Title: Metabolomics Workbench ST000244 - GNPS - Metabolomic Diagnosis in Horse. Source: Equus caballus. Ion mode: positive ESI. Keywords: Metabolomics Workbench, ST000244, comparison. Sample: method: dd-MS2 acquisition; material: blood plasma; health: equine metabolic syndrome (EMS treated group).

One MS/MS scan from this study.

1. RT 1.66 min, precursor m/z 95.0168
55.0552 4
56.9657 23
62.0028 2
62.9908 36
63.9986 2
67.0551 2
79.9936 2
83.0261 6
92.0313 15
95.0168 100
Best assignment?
Best ion formula, uncertain: C2H7O2S+. The call may need more than this one scan.
